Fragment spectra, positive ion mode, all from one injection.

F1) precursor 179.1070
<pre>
72.0812 [10%]
83.0493 [29%] <C5H7O+ (C6H8O lost)>
121.1014 [15%] <C9H13+ (C2H2O2 lost)>
123.0807 [100%]
154.1227 [12%]
</pre>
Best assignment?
Ion C11H15O2+, likely [M+H]+ of C11H14O2; structure open. (p = 0.76). Elutes at 193 s.

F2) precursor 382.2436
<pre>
55.0547 [14%] <C4H7+>
57.0339 [13%] <C3H5O+>
59.0496 [19%] <C3H7O+>
69.0702 [14%] <C5H9+>
71.0495 [17%] <C4H7O+>
72.0812 [9%]
95.0856 [44%] <C7H11+>
97.0650 [100%] <C6H9O+>
99.0442 [28%] <C5H7O2+>
99.0806 [22%] <C6H11O+>
101.0601 [46%] <C5H9O2+>
111.0804 [12%] <C7H11O+>
113.0599 [13%] <C6H9O2+>
115.0756 [28%] <C6H11O2+>
121.1014 [21%] <C9H13+>
123.0806 [73%]
131.0708 [40%] <C6H11O3+>
137.0965 [13%] <C9H13O+>
139.1120 [13%] <C9H15O+>
141.0912 [19%] <C8H13O2+>
156.1388 [9%] <C9H18NO+>
183.1507 [10%]
</pre>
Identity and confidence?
Ion C17H36NO8+, likely [M+NH4]+ of C17H32O8; structure open. (p = 0.77). Elutes at 194 s.

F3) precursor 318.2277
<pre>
59.0496 [9%] <C3H7O+>
69.0702 [4%] <C5H9+>
81.0701 [5%] <C6H9+>
95.0856 [9%] <C7H11+>
97.0649 [100%] <C6H9O+>
98.0683 [5%]
99.0441 [17%] <C5H7O2+>
99.0804 [8%] <C6H11O+>
101.0599 [20%] <C5H9O2+>
109.0650 [12%] <C7H9O+>
111.0441 [14%] <C6H7O2+>
111.0805 [10%] <C7H11O+>
113.0597 [18%] <C6H9O2+>
115.0757 [36%] <C6H11O2+>
121.1013 [6%] <C9H13+>
123.0807 [15%]
123.1171 [4%] <C9H15+>
125.0599 [44%] <C7H9O2+>
127.0757 [15%] <C7H11O2+>
137.0966 [8%] <C9H13O+>
143.0708 [22%] <C7H11O3+>
183.1022 [9%]
</pre>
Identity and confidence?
Ion C16H32NO5+, likely [M+NH4]+ of C16H28O5; structure open. (p = 0.88). Elutes at 194 s.

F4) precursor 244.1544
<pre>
55.0548 [13%] <C4H7+>
81.0701 [14%] <C6H9+>
83.0857 [11%] <C6H11+>
97.0650 [13%] <C6H9O+>
101.0600 [31%] <C5H9O2+>
107.0855 [13%] <C8H11+>
109.0651 [97%] <C7H9O+>
109.1016 [11%] <C8H13+>
111.0442 [18%] <C6H7O2+>
111.0806 [12%] <C7H11O+>
123.0807 [41%]
123.1169 [16%] <C9H15+>
124.0870 [20%]
127.0755 [11%] <C7H11O2+>
147.1170 [22%] <C11H15+ (CH7NO4 lost)>
151.1121 [23%] <C10H15O+ (C2H7NO3 lost)>
165.1281 [14%] <C11H17O+ (CH5NO3 lost)>
169.0863 [100%] <C9H13O3+ (C3H9NO lost)>
170.0897 [13%]
175.1120 [19%]
193.1231 [43%]
211.1331 [19%]
</pre>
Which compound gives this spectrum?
Ion C12H22NO4+, likely [M+NH4]+ of C12H18O4; structure open. (p = 0.89). Elutes at 195 s.

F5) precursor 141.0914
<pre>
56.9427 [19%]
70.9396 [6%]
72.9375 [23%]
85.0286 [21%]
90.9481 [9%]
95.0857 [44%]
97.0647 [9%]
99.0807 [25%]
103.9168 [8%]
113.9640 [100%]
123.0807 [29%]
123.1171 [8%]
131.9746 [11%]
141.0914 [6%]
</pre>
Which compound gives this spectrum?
Ion C8H13O2+, likely [M+H]+ of C8H12O2; structure open. Much of the strong signal is not assigned to this ion. Elutes at 195 s.

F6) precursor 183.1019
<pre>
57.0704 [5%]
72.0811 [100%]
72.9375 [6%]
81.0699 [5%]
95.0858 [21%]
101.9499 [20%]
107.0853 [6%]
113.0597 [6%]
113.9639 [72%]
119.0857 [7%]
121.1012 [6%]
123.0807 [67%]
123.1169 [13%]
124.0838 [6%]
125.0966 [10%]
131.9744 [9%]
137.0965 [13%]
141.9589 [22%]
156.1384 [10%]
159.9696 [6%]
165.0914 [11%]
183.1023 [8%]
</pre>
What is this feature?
Ion C10H15O3+, likely [M+H]+ of C10H14O3; structure open. Much of the strong signal is not assigned to this ion. Elutes at 199 s.

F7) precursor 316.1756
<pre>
74.0967 [19%]
97.0649 [37%] <C6H9O+>
99.0441 [21%] <C5H7O2+>
101.0597 [20%] <C5H9O2+>
105.0339 [12%] <C7H5O+>
109.0651 [29%] <C7H9O+>
109.1014 [14%] <C8H13+>
111.0444 [26%] <C6H7O2+>
111.0805 [20%] <C7H11O+>
113.0600 [20%] <C6H9O2+>
115.0757 [26%] <C6H11O2+>
121.1015 [12%] <C9H13+>
123.0805 [25%]
125.0601 [17%] <C7H9O2+>
149.0599 [100%] <C9H9O2+>
150.0636 [25%]
153.0912 [15%] <C9H13O2+>
169.0863 [13%] <C9H13O3+>
175.1115 [16%] <C12H15O+>
179.1072 [12%] <C11H15O2+>
193.1225 [16%] <C12H17O2+>
235.1336 [17%] <C14H19O3+ (CH7NO3 lost)>
</pre>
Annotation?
Tentatively 2-[2-[2-(2-hydroxyethoxy)ethoxy]ethoxy]ethyl benzoate, O=C(OCCOCCOCCOCCO)c1ccccc1 (C15H22O6, [M+NH4]+). (p = 0.64). Elutes at 200 s.
Candidates for C15H22O6 [M+NH4]+, with the chance of each: 0.64 2-[2-[2-(2-hydroxyethoxy)ethoxy]ethoxy]ethyl benzoate, O=C(OCCOCCOCCOCCO)c1ccccc1; 0.36 something else

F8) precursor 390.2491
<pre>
74.0969 [24%]
85.0286 [18%] <C4H5O2+>
95.0858 [47%] <C7H11+>
97.0651 [100%] <C6H9O+>
99.0442 [71%] <C5H7O2+>
101.0600 [44%] <C5H9O2+>
107.0858 [17%] <C8H11+>
109.0649 [49%] <C7H9O+>
111.0442 [22%] <C6H7O2+>
111.0806 [35%] <C7H11O+>
113.0598 [28%] <C6H9O2+>
115.0757 [40%] <C6H11O2+>
121.1014 [21%] <C9H13+>
123.0810 [92%]
125.0599 [43%] <C7H9O2+>
125.0965 [17%] <C8H13O+>
127.0754 [18%] <C7H11O2+>
137.0966 [22%] <C9H13O+>
141.0918 [16%] <C8H13O2+>
149.0237 [93%] <C8H5O3+>
157.0864 [18%] <C8H13O3+>
169.0865 [82%] <C9H13O3+>
</pre>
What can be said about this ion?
Ion formula probably C19H36NO7+. (p = 0.80). Elutes at 204 s.

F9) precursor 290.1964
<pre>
59.0495 [10%] <C3H7O+>
69.0704 [7%] <C5H9+>
73.0652 [10%] <C4H9O+>
95.0855 [16%] <C7H11+>
97.0651 [39%] <C6H9O+>
99.0442 [21%] <C5H7O2+>
99.0808 [10%] <C6H11O+>
101.0600 [35%] <C5H9O2+>
109.0650 [15%] <C7H9O+>
109.1016 [10%] <C8H13+>
111.0441 [12%] <C6H7O2+>
113.0595 [15%] <C6H9O2+>
121.1012 [6%] <C9H13+>
123.0810 [24%]
125.0602 [7%] <C7H9O2+>
125.0966 [8%] <C8H13O+>
127.0757 [28%] <C7H11O2+>
137.0967 [6%] <C9H13O+>
139.1128 [11%] <C9H15O+>
167.1073 [17%]
169.0864 [100%]
227.1282 [15%] <C12H19O4+ (C2H9NO lost)>
</pre>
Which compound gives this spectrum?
Ion C14H28NO5+, likely [M+NH4]+ of C14H24O5; structure open. (p = 0.89). Elutes at 204 s.

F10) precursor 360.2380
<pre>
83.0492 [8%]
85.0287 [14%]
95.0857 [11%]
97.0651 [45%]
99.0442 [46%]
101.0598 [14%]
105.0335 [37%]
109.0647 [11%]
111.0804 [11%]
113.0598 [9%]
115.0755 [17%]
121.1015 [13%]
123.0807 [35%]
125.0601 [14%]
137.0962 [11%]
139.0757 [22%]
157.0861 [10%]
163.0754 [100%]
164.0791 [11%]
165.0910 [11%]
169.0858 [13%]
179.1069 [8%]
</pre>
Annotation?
Formula candidates: C18H34NO6+ (score 0.84, explains 96%). Assuming C18H34NO6+: fragments: 179.1069 C11H15O2+, 169.0858 C9H13O3+, 165.0910 C10H13O2+, 163.0754 C10H11O2+, 157.0861 C8H13O3+, 139.0757 C8H11O2+, 137.0962 C9H13O+, 125.0601 C7H9O2+, 121.1015 C9H13+, 115.0755 C6H11O2+, 113.0598 C6H9O2+, 111.0804 C7H11O+, 109.0647 C7H9O+, 105.0335 C7H5O+, 101.0598 C5H9O2+, 99.0442 C5H7O2+, 97.0651 C6H9O+, 95.0857 C7H11+, 85.0287 C4H5O2+, 83.0492 C5H7O+. Elutes at 207 s.

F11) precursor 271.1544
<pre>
67.0546 [13%] <C5H7+>
79.0546 [11%] <C6H7+>
95.0493 [15%] <C6H7O+>
95.0857 [14%] <C7H11+>
97.0650 [40%] <C6H9O+>
99.0442 [22%] <C5H7O2+>
101.0598 [40%] <C5H9O2+>
107.0857 [18%] <C8H11+>
109.0649 [21%] <C7H9O+>
109.1013 [11%] <C8H13+>
111.0443 [30%] <C6H7O2+>
111.0805 [22%] <C7H11O+>
113.0599 [100%] <C6H9O2+>
115.0758 [12%] <C6H11O2+>
121.1014 [19%] <C9H13+>
123.0807 [41%]
135.0806 [11%] <C9H11O+>
137.0965 [17%] <C9H13O+>
167.1073 [30%] <C10H15O2+>
197.0804 [15%] <C10H13O4+ (C4H10O lost)>
209.1169 [12%] <C12H17O3+ (C2H6O2 lost)>
255.1228 [14%] <C13H19O5+ (CH4 lost)>
</pre>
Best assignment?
Ion formula probably C14H23O5+. (p = 0.80). Elutes at 213 s.

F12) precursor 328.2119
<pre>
74.0968 [8%]
97.0650 [18%] <C6H9O+>
99.0441 [13%] <C5H7O2+>
101.0598 [11%] <C5H9O2+>
109.0650 [24%] <C7H9O+>
111.0441 [8%] <C6H7O2+>
111.0806 [10%] <C7H11O+>
113.0602 [23%] <C6H9O2+>
123.0809 [24%]
125.0601 [7%] <C7H9O2+>
137.0965 [9%] <C9H13O+>
141.0917 [7%] <C8H13O2+>
155.1067 [7%] <C9H15O2+>
169.0862 [100%] <C9H13O3+>
170.0897 [8%]
185.0806 [8%] <C9H13O4+>
189.1273 [7%]
209.1171 [11%] <C12H17O3+>
218.2471 [6%]
235.1326 [8%] <C14H19O3+ (C3H11NO2 lost)>
255.1210 [6%]
267.1587 [9%]
</pre>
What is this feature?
Ion C17H30NO5+, likely [M+NH4]+ of C17H26O5; structure open. (p = 0.78). Elutes at 216 s.

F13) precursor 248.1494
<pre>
55.0548 [11%] <C4H7+>
57.0341 [51%] <C3H5O+>
59.0497 [100%] <C3H7O+>
61.0289 [16%] <C2H5O2+>
67.0547 [9%] <C5H7+>
69.0338 [9%] <C4H5O+>
71.0495 [59%] <C4H7O+>
85.0650 [21%] <C5H9O+>
95.0856 [8%] <C7H11+>
97.0649 [45%] <C6H9O+>
99.0444 [33%] <C5H7O2+>
101.0599 [78%] <C5H9O2+>
102.0635 [10%]
111.0809 [10%] <C7H11O+>
113.0601 [25%] <C6H9O2+>
121.1015 [13%] <C9H13+>
123.0808 [53%]
123.1169 [10%] <C9H15+>
124.0841 [9%]
131.0710 [23%] <C6H11O3+>
137.0966 [9%] <C9H13O+>
164.9210 [13%]
</pre>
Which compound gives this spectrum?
Ion C11H22NO5+, likely [M+NH4]+ of C11H18O5; structure open. (p = 0.90). Elutes at 219 s.

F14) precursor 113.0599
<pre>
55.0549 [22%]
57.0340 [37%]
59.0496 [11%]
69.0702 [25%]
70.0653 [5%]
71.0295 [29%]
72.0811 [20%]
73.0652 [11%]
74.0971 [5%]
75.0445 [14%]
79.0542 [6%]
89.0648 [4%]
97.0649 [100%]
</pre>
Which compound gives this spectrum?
The ion is C6H9O2+. Elutes at 219 s.

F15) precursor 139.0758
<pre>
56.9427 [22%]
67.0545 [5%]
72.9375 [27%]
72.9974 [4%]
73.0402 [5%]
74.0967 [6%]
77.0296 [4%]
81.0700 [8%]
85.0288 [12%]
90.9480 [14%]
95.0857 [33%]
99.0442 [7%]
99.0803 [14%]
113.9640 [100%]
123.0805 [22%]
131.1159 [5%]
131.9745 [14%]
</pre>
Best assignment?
The ion is C8H11O2+. This scan alone may not settle the call. Much of the strong signal is not assigned to this ion. Elutes at 219 s.

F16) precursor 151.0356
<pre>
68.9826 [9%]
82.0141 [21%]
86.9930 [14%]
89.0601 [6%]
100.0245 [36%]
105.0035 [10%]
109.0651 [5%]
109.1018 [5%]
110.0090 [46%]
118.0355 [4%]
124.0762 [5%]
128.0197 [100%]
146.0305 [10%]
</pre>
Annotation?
Probably not a sample metabolite as such: magnesium adduct ion, MgC5H7N2O2+. (p = 0.79). Elutes at 219 s.

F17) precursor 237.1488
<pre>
95.0856 [7%] <C7H11+>
101.0600 [5%] <C5H9O2+>
119.0857 [13%] <C9H11+>
121.1012 [6%] <C9H13+>
123.0808 [37%]
135.1172 [14%] <C10H15+>
137.0965 [51%] <C9H13O+>
159.1171 [47%] <C12H15+ (C2H6O3 lost)>
161.0959 [8%] <C11H13O+ (C3H8O2 lost)>
177.1277 [17%] <C12H17O+ (C2H4O2 lost)>
179.1070 [100%] <C11H15O2+ (C3H6O lost)>
180.1101 [7%]
</pre>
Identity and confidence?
Ion C14H21O3+, likely [M+H]+ of C14H20O3; structure open. (p = 0.80). Elutes at 224 s.
Candidates for C14H20O3 [M+H]+, with the chance of each: 0.47 CC(=O)C=C(C)C12OOC(C=C1C)CC2(C)C; 0.12 CC(=O)C=C(C)C12OC1(C)C1OC1CC2(C)C; 0.10 4-[5-(4-oxopentan-2-yl)furan-2-yl]pentan-2-one, CC(=O)CC(C)c1ccc(C(C)CC(C)=O)o1; 0.31 something else

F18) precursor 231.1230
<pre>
57.0340 [14%] <C3H5O+>
59.0496 [28%] <C3H7O+>
71.0496 [12%] <C4H7O+>
83.0857 [7%] <C6H11+>
85.0649 [7%] <C5H9O+>
95.0857 [12%] <C7H11+>
97.0650 [31%] <C6H9O+>
99.0441 [17%] <C5H7O2+>
101.0596 [8%] <C5H9O2+>
109.1013 [11%] <C8H13+>
113.0599 [9%] <C6H9O2+>
119.0860 [14%] <C9H11+>
121.1018 [32%] <C9H13+>
123.0807 [22%]
137.0965 [39%] <C9H13O+ (C2H6O4 lost)>
138.1010 [7%]
149.1327 [33%]
167.1433 [28%]
177.1277 [40%]
195.1384 [100%]
196.1422 [29%]
213.1478 [9%]
</pre>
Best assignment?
The ion is C11H19O5+. This ion alone may not settle the call. (p = 0.98). Elutes at 224 s.

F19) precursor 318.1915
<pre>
57.0340 [6%] <C3H5O+>
59.0496 [6%] <C3H7O+>
95.0856 [22%] <C7H11+>
97.0650 [82%] <C6H9O+>
98.0683 [9%]
99.0443 [100%] <C5H7O2+>
100.0476 [11%]
101.0600 [29%] <C5H9O2+>
109.0652 [15%] <C7H9O+>
109.1014 [11%] <C8H13+>
111.0807 [6%] <C7H11O+>
113.0599 [12%] <C6H9O2+>
113.0963 [6%] <C7H13O+>
115.0757 [37%] <C6H11O2+>
116.0790 [5%]
121.1014 [5%] <C9H13+>
123.0808 [22%]
125.0602 [6%] <C7H9O2+>
137.0966 [16%] <C9H13O+>
155.1072 [6%] <C9H15O2+>
157.0863 [23%] <C8H13O3+>
169.0858 [8%] <C9H13O3+>
</pre>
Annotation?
Ion C15H28NO6+, likely [M+NH4]+ of C15H24O6; structure open. (p = 0.88). Elutes at 225 s.
Candidates for C15H24O6 [M+NH4]+, with the chance of each: 0.11 CC=COC1C(C2COC(C)(C)O2)OC2OC(C)(C)OC21; 0.89 something else

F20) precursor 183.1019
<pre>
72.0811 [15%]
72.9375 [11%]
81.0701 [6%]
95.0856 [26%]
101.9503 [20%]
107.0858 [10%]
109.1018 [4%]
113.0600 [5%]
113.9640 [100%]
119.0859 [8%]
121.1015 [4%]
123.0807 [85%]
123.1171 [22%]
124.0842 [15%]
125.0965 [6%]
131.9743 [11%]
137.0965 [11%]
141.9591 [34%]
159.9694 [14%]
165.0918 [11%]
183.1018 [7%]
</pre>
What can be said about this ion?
Ion C10H15O3+, likely [M+H]+ of C10H14O3; structure open. Much of the strong signal is not assigned to this ion. Elutes at 226 s.

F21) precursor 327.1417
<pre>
83.0104 [8%] <C2H4NaO2+>
94.8706 [9%]
97.0649 [25%] <C6H9O+>
99.0442 [16%] <C5H7O2+>
101.0598 [14%] <C5H9O2+>
109.0652 [18%] <C7H9O+>
111.0450 [8%] <C6H7O2+>
111.0804 [14%] <C7H11O+>
115.0758 [13%] <C6H11O2+>
121.0626 [34%] <C6H10NaO+>
121.1015 [16%] <C9H13+>
123.0421 [71%] <C5H8NaO2+>
123.0805 [35%]
125.0214 [10%] <C4H6NaO3+>
125.0598 [12%] <C7H9O2+>
137.0578 [100%] <C6H10NaO2+>
139.0747 [10%]
155.0702 [8%] <C8H11O3+>
164.0805 [9%]
169.0861 [10%] <C9H13O3+>
179.0684 [13%] <C8H12NaO3+>
197.0792 [32%] <C8H14NaO4+>
</pre>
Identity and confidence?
Ion C14H24NaO7+, likely [M+Na]+ of C14H24O7; structure open. (p = 0.74). Elutes at 226 s.

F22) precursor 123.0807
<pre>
67.0548 [2%] <C5H7+ (C3H4O lost)>
71.9325 [1%]
81.0701 [11%] <C6H9+ (C2H2O lost)>
95.0856 [3%] <C7H11+ (CO lost)>
99.9110 [2%]
123.0807 [100%]
</pre>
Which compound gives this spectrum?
Ion C8H11O+, likely [M+H]+ of C8H10O; structure open. (p = 0.80). Elutes at 235 s.
Candidates for C8H10O [M+H]+, with the chance of each: 0.09 1-methylbicyclo[2.2.1]hept-5-en-2-one, CC12C=CC(CC1=O)C2; 0.06 1-methylbicyclo[3.2.0]hept-2-en-6-one, CC12C=CCC1C(=O)C2; 0.05 4-methylbicyclo[3.2.0]hept-3-en-6-one, CC1=CCC2CC(=O)C12; 0.80 something else

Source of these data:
Acquired on: Q Exactive
Method: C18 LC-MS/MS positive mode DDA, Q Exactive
Run type: blank
Dataset: phase 3 300 human teeth samples
